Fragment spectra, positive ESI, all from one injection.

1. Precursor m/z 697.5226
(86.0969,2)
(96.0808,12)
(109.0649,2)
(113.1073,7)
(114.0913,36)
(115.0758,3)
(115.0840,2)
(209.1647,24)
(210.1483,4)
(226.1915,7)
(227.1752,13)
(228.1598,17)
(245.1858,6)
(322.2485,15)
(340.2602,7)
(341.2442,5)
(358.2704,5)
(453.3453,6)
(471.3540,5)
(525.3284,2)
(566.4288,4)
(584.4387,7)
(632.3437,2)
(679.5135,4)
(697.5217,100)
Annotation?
Likely NCCCCCC(=O)NCCCCCC(=O)NCCCCCC(=O)NCCCCCC(=O)NCCCCCC(=O)NCCCCCC(=O)O (C36H68N6O7, [M+H]+). Retention time: 4.6 min.
Chance of each structure for C36H68N6O7 [M+H]+: NCCCCCC(=O)NCCCCCC(=O)NCCCCCC(=O)NCCCCCC(=O)NCCCCCC(=O)NCCCCCC(=O)O, p=78% | not listed, p=22%
Peak assignments: 697.5217 = precursor | 679.5135 = C36H67N6O6+ | 584.4387 = C30H58N5O6+ | 566.4288 = C30H56N5O5+ | 525.3284 = C26H45N4O7+ | 471.3540 = C24H47N4O5+ (piece *NCCCCCC(=O)NCCCCCC(=O)NCCCCCC(=O)NCCCCCC(=O)O) | 453.3453 = C26H47NO5+• | 358.2704 = C18H36N3O4+ (piece *NCCCCCC(=O)NCCCCCC(=O)NCCCCCC(=O)O) | 340.2602 = C18H34N3O3+ (piece *C(=O)CCCCCNC(=O)CCCCCNC(=O)CCCCCN) | 322.2485 = C18H32N3O2+ | 245.1858 = C12H25N2O3+ (piece *NCCCCCC(=O)NCCCCCC(=O)O) | 228.1598 = C12H22NO3+ (piece *CCCCCC(=O)NCCCCCC(=O)O) | 227.1752 = C12H23N2O2+ (piece *C(=O)CCCCCNC(=O)CCCCCN) | 226.1915 = C12H24N3O+ | 210.1483 = C12H20NO2+ | 209.1647 = C12H21N2O+ | 115.0758 = C6H11O2+ (piece *CCCCCC(=O)O) | 114.0913 = C6H12NO+ (piece *C(=O)CCCCCN) | 113.1073 = C6H13N2+ | 109.0649 = C7H9O+ | 96.0808 = C6H10N+ | 86.0969 = C5H12N+ (piece *CCCCCN)

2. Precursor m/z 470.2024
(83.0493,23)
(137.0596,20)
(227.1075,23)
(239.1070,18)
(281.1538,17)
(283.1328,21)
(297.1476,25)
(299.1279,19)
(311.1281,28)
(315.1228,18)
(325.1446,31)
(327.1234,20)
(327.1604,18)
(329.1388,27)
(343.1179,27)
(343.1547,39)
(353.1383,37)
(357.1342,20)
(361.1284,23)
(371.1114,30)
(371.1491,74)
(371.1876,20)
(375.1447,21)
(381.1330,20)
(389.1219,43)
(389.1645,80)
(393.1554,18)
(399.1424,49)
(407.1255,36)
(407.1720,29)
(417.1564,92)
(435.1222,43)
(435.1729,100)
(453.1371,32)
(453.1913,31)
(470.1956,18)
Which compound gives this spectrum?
Likely formula C22H28O10 ([M+NH4]+, ion C22H32NO10+). Retention time: 4.5 min.

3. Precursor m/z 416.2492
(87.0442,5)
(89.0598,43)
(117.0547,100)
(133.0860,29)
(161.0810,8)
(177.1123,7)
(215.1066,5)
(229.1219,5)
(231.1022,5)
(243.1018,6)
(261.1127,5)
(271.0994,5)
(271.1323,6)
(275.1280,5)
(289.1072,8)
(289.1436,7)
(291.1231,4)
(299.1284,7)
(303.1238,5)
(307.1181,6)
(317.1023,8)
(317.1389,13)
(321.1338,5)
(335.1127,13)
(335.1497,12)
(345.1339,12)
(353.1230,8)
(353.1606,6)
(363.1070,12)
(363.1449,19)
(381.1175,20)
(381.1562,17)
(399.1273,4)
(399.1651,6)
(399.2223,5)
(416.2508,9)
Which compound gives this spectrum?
Likely formula C17H34O10 ([M+NH4]+, ion C17H38NO10+). This scan alone may not settle the call. Retention time: 4.4 min.
Chance of each structure for C17H34O10 [M+NH4]+: O=C(O)CCOCCOCCOCCOCCOCCOCCOCCO, p=8% | COC(=O)COCCOCCOCCOCCOCCOCCOCCO, p=8% | not listed, p=84%
Peak assignments: 416.2508 = precursor | 399.2223 = C17H35O10+ | 215.1066 = C14H15O2+ | 177.1123 = C8H17O4+ | 161.0810 = C7H13O4+ | 133.0860 = C6H13O3+ | 117.0547 = C5H9O3+ | 89.0598 = C4H9O2+ | 87.0442 = C4H7O2+

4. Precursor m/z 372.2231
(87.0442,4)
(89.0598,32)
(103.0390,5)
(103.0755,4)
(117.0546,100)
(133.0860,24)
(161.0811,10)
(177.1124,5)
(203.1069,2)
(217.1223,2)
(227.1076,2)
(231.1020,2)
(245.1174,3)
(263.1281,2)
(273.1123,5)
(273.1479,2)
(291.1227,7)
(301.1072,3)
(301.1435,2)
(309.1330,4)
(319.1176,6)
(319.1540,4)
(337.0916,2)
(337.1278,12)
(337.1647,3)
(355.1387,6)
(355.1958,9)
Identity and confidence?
Tentatively COC(=O)COCCOCCOCCOCCOCCOCCO or a related isomer (C15H30O9, [M+NH4]+). Retention time: 4.1 min.
Chance of each structure for C15H30O9 [M+NH4]+: COC(=O)COCCOCCOCCOCCOCCOCCO, p=17% | O=C(O)CCOCCOCCOCCOCCOCCOCCO, p=4% | not listed, p=79%
Peak assignments: 355.1958 = C15H31O9+ | 177.1124 = C8H17O4+ | 161.0811 = C7H13O4+ | 133.0860 = C6H13O3+ | 117.0546 = C5H9O3+ | 103.0390 = C4H7O3+ | 89.0598 = C4H9O2+

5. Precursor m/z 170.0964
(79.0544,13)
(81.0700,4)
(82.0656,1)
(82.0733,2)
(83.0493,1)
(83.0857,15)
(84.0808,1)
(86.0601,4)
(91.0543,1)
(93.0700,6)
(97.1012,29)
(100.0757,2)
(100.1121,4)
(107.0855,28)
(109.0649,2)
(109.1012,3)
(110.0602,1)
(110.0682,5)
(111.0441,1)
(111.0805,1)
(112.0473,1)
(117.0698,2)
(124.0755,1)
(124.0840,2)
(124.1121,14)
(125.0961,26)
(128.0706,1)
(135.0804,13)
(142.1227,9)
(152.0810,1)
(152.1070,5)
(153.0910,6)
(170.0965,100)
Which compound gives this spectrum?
Tentative composition C12H12N+. The call may need more than this one scan. Retention time: 4.2 min.

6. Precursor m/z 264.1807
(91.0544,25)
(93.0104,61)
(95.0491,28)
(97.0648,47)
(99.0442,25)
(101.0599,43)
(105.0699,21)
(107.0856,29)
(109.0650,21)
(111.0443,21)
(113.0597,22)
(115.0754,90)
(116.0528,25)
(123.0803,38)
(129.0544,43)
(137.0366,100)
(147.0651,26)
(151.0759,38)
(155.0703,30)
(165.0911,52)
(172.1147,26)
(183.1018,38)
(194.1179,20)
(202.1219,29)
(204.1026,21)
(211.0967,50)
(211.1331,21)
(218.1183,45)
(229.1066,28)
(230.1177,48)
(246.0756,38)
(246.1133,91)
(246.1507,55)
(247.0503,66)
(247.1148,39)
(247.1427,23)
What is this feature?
The ion is C12H26NO5+. This scan alone may not settle the call. Retention time: 4.3 min.

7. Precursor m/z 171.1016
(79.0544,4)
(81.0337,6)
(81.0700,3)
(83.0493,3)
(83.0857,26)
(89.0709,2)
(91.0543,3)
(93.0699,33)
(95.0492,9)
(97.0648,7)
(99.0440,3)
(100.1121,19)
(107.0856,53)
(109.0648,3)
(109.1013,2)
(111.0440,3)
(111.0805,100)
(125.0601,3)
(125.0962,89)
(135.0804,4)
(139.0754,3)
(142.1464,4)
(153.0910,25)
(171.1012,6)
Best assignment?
Likely formula C9H14O3 ([M+H]+, ion C9H15O3+). Retention time: 4.4 min.
Peak assignments: 171.1012 = precursor | 153.0910 = C9H13O2+ | 125.0962 = C8H13O+ | 111.0805 = C7H11O+ | 107.0856 = C8H11+ | 97.0648 = C6H9O+ | 95.0492 = C6H7O+ | 93.0699 = C7H9+ | 83.0857 = C6H11+ | 81.0337 = C5H5O+ | 79.0544 = C6H7+

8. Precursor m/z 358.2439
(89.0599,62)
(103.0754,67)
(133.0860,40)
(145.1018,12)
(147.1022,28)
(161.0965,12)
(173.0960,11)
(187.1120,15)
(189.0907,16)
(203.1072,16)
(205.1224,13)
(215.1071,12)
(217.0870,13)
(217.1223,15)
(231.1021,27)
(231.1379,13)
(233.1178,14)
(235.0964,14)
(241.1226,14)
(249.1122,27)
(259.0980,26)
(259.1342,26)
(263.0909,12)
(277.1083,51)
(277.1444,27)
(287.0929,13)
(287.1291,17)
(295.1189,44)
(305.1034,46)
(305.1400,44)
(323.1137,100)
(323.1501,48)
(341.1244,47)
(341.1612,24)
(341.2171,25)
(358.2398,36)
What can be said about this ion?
The ion is C15H36NO8+. Much of the strong signal is not assigned to this ion. Retention time: 4.0 min.

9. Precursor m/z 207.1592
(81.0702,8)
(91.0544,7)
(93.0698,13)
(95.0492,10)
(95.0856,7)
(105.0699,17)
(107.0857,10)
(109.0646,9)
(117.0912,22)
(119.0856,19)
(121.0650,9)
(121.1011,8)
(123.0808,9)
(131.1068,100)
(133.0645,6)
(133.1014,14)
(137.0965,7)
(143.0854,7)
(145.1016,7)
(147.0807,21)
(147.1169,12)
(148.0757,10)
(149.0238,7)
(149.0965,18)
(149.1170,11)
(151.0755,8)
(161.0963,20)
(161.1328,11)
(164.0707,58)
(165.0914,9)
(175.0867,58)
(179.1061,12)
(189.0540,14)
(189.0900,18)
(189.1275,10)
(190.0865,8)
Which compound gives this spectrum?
Likely formula C10H22O4 ([M+H]+, ion C10H23O4+). Retention time: 4.4 min.

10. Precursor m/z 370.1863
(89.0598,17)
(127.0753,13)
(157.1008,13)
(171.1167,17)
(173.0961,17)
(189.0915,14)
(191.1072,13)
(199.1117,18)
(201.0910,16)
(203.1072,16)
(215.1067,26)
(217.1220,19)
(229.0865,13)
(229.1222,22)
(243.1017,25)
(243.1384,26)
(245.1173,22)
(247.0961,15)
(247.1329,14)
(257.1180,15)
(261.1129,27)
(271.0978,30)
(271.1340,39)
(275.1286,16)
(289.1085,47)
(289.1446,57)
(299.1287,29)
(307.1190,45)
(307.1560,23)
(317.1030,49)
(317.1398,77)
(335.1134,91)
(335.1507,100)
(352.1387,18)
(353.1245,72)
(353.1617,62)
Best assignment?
Likely formula C18H24O7 ([M+NH4]+, ion C18H28NO7+). Retention time: 4.3 min.

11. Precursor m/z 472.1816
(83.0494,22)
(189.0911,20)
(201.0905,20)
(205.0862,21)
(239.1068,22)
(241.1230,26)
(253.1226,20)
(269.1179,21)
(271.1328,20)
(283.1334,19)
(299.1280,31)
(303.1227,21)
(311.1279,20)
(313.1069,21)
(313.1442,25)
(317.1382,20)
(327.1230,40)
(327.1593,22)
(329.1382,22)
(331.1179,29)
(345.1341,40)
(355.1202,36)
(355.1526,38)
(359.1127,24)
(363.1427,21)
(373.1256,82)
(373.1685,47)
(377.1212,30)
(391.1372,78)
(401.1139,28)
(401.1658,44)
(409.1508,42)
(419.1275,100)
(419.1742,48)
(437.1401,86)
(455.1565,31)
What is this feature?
Likely formula C21H26O11 ([M+NH4]+, ion C21H30NO11+). Retention time: 4.2 min.

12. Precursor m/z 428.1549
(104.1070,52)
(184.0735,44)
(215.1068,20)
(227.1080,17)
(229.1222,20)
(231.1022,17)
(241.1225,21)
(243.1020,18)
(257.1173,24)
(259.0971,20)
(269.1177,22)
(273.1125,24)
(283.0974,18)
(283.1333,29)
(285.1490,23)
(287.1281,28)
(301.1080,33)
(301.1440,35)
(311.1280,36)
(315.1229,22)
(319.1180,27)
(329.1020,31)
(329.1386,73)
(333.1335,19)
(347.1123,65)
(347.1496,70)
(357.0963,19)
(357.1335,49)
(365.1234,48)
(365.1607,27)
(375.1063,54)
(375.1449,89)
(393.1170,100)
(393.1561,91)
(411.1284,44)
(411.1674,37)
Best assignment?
Precursor loses NH3 to 411.1284, H2O + NH3 to 393.1170. By mass alone: 104.1070 C5H14NO+. No confident formula. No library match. Retention time: 4.2 min.

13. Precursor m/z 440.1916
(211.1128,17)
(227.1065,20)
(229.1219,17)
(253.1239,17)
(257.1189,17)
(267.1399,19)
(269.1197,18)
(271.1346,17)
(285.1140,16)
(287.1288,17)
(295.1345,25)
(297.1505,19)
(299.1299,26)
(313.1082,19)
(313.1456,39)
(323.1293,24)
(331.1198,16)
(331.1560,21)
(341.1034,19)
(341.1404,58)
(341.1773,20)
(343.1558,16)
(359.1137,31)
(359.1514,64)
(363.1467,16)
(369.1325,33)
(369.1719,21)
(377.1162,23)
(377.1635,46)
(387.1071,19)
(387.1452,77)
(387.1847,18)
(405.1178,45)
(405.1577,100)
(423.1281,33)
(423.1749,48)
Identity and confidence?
The ion is C21H30NO9+. This scan alone may not settle the call. Retention time: 4.5 min.

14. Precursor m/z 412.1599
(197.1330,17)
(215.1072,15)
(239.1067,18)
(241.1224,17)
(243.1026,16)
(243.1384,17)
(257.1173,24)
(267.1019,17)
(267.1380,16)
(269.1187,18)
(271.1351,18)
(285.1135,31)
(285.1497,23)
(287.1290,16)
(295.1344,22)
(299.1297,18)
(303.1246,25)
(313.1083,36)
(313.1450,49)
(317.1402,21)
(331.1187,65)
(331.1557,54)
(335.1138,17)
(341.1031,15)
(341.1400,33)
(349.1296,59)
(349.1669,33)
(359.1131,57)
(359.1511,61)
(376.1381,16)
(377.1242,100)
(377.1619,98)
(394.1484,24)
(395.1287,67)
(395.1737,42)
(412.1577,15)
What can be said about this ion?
Likely formula C19H22O9 ([M+NH4]+, ion C19H26NO9+). Retention time: 4.3 min.

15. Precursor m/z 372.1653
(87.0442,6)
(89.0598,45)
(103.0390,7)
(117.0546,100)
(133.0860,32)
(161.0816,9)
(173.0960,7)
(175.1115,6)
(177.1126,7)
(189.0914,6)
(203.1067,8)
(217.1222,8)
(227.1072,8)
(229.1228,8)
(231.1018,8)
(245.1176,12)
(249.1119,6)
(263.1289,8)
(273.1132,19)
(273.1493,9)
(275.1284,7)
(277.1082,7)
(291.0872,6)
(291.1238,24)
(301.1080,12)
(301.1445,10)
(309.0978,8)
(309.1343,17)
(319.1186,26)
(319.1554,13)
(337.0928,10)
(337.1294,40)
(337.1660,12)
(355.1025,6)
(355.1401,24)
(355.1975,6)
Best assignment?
Likely formula C17H22O8 ([M+NH4]+, ion C17H26NO8+). Retention time: 4.1 min.
Peak assignments: 319.1186 = C17H19O6+ | 309.1343 = C16H21O6+ | 309.0978 = C15H17O7+ | 301.1080 = C17H17O5+ | 291.1238 = C16H19O5+ | 291.0872 = C15H15O6+ | 277.1082 = C15H17O5+ | 275.1284 = C16H19O4+ | 273.1132 = C16H17O4+ | 263.1289 = C15H19O4+ | 249.1119 = C14H17O4+ | 245.1176 = C15H17O3+ | 231.1018 = C14H15O3+ | 229.1228 = C15H17O2+ | 227.1072 = C15H15O2+ | 217.1222 = C14H17O2+ | 203.1067 = C13H15O2+ | 189.0914 = C12H13O2+ | 177.1126 = C8H17O4+ | 175.1115 = C12H15O+ | 173.0960 = C12H13O+ | 161.0816 = C7H13O4+ | 133.0860 = C6H13O3+ | 117.0546 = C5H9O3+ | 103.0390 = C4H7O3+ | 89.0598 = C4H9O2+ | 87.0442 = C4H7O2+

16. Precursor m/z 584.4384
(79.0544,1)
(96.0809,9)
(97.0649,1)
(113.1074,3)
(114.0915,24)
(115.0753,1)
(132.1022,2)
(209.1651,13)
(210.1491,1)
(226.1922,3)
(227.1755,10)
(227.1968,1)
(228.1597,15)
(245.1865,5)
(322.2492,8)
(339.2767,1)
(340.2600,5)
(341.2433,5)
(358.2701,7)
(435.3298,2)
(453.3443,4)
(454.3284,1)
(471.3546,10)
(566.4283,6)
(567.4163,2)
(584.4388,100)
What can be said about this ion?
Likely NCCCCCC(=O)NCCCCCC(=O)NCCCCCC(=O)NCCCCCC(=O)NCCCCCC(=O)O (C30H57N5O6, [M+H]+). Likely class: Fatty Acyls. Retention time: 4.3 min.
Chance of each structure for C30H57N5O6 [M+H]+: NCCCCCC(=O)NCCCCCC(=O)NCCCCCC(=O)NCCCCCC(=O)NCCCCCC(=O)O, p=80% | not listed, p=20%
Peak assignments: 584.4388 = precursor | 566.4283 = C30H56N5O5+ | 471.3546 = C24H47N4O5+ (piece *NCCCCCC(=O)NCCCCCC(=O)NCCCCCC(=O)NCCCCCC(=O)O) | 454.3284 = C24H44N3O5+ (piece *CCCCCC(=O)NCCCCCC(=O)NCCCCCC(=O)NCCCCCC(=O)O) | 453.3443 = C24H45N4O4+ (piece *C(=O)CCCCCNC(=O)CCCCCNC(=O)CCCCCNC(=O)CCCCCN) | 358.2701 = C18H36N3O4+ (piece *NCCCCCC(=O)NCCCCCC(=O)NCCCCCC(=O)O) | 341.2433 = C18H33N2O4+ (piece *CCCCCC(=O)NCCCCCC(=O)NCCCCCC(=O)O) | 340.2600 = C18H34N3O3+ (piece *C(=O)CCCCCNC(=O)CCCCCNC(=O)CCCCCN) | 322.2492 = C18H32N3O2+ | 245.1865 = C12H25N2O3+ (piece *NCCCCCC(=O)NCCCCCC(=O)O) | 228.1597 = C12H22NO3+ (piece *CCCCCC(=O)NCCCCCC(=O)O) | 227.1755 = C12H23N2O2+ (piece *C(=O)CCCCCNC(=O)CCCCCN) | 226.1922 = C12H24N3O+ | 209.1651 = C12H21N2O+ | 132.1022 = C6H14NO2+ (piece *NCCCCCC(=O)O) | 114.0915 = C6H12NO+ (piece *C(=O)CCCCCN) | 113.1074 = C6H13N2+ | 96.0809 = C6H10N+

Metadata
Source given for the study: environmental samples
MS platform: Q Exactive
Study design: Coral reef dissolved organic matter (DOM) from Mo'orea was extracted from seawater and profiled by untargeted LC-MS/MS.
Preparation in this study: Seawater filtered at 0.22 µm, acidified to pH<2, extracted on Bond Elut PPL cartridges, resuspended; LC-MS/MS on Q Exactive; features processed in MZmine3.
Material: seawater DOM (PPL extract)
Method: Q Exactive LC-MS/MS, PPL extract
Setting: coral reef, Mo'orea
Study: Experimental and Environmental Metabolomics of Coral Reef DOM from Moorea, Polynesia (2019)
